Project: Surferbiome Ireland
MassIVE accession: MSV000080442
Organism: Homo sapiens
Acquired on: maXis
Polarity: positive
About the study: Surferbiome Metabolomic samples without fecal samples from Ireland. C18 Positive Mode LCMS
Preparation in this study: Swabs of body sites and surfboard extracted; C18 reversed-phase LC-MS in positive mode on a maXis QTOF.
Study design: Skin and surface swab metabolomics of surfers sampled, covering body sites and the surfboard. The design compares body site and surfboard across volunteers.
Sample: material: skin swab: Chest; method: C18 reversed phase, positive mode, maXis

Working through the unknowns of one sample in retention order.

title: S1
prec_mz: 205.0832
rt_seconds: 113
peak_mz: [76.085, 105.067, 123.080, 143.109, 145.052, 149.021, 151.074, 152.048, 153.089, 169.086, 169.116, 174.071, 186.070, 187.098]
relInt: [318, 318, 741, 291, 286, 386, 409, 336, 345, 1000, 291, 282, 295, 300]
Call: Best ion formula, uncertain: C10H14NaO3+. This ion alone may not settle the call.

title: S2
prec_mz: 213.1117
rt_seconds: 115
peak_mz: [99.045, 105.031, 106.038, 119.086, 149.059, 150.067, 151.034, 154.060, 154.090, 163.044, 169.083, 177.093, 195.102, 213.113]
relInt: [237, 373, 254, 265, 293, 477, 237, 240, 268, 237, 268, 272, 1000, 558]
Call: Best ion formula, uncertain: C11H17O4+. This scan alone may not settle the call. Some main peaks are unassigned, so the spectrum may be mixed.

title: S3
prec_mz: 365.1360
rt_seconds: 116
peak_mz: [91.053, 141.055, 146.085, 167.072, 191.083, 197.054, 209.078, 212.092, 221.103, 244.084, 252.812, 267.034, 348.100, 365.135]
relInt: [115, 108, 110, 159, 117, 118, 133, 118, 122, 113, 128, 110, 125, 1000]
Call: Ion formula C20H22NaO5+; adduct and structure open. This ion alone may not settle the call.
